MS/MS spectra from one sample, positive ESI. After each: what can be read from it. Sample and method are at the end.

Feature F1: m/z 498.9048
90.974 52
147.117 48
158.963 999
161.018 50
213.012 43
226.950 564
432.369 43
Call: Likely inorganic or metal-containing ion. Estimated probability 0.80. It comes off at 45.3 min.

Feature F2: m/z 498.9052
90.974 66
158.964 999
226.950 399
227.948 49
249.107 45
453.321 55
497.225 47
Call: Likely inorganic or metal-containing ion. Estimated probability 0.80. It comes off at 45.1 min.

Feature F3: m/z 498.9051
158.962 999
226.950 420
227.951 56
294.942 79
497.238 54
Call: Likely inorganic or metal-containing ion. Estimated probability 0.80. It comes off at 45.2 min.

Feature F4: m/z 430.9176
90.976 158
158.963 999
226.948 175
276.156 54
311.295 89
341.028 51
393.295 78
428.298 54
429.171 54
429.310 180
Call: Probably not a sample metabolite as such: salt cluster ion, C6H6O12Na7+. Estimated probability 0.84. It comes off at 45.2 min.

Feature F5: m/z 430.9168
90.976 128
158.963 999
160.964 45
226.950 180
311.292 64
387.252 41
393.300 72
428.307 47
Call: Likely inorganic or metal-containing ion. Estimated probability 0.80. It comes off at 45.2 min.

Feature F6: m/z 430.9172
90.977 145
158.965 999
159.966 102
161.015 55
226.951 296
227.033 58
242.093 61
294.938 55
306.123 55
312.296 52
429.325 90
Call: Likely inorganic or metal-containing ion. Estimated probability 0.80. It comes off at 45.1 min.

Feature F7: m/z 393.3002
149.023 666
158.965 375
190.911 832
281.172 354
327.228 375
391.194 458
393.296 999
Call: Tentative composition C22H42NaO4+. It comes off at 45.2 min.

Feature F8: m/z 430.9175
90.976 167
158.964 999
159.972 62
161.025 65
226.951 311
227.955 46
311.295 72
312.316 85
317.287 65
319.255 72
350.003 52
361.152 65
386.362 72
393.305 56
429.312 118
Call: Likely inorganic or metal-containing ion. Estimated probability 0.80. It comes off at 45.1 min.

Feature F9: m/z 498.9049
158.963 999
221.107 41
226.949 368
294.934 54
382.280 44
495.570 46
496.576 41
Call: Likely inorganic or metal-containing ion. Estimated probability 0.80. It comes off at 45.1 min.

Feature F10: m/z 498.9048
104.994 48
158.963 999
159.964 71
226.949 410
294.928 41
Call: Likely inorganic or metal-containing ion. Estimated probability 0.80. It comes off at 45.2 min.

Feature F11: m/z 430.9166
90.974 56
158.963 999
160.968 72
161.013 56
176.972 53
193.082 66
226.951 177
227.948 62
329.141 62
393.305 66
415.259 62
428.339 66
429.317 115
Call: Likely inorganic or metal-containing ion. Estimated probability 0.80. It comes off at 45.2 min.

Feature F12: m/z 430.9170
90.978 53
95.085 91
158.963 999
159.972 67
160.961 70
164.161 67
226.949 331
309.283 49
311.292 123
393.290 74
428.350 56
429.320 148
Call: Likely inorganic or metal-containing ion. Estimated probability 0.80. It comes off at 45.1 min.

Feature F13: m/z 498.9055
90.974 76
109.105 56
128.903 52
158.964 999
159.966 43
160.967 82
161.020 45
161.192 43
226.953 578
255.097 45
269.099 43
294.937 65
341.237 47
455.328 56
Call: Likely inorganic or metal-containing ion. Estimated probability 0.80. It comes off at 45.1 min.

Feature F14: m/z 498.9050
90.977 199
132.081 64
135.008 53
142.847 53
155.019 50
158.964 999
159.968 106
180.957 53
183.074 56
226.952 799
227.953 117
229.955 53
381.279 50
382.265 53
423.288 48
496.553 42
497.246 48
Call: Probably not a sample metabolite as such: salt cluster ion, C7H3O10F6Na6+. Estimated probability 0.96. It comes off at 45.1 min.

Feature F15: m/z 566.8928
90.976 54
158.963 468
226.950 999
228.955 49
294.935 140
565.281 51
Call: Probably not a sample metabolite as such: salt cluster ion, C8O8F12Na5+. Estimated probability 0.86. It comes off at 45.2 min.

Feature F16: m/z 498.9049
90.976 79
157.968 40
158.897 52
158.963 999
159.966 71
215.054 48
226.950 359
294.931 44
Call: Likely inorganic or metal-containing ion. Estimated probability 0.80. It comes off at 45.2 min.

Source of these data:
Sample origin: Pseudomonas aeruginosa
Instrument: maXis
Preparation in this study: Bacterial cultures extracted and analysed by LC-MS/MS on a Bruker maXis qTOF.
Strain: PAO1 phzF2 transposon mutant
Genotype: phzF2 transposon insertion mutant
Treatment: pyocyanin
Data set: Paeruginosa PAO1 - PhzF2 metabolomics
MassIVE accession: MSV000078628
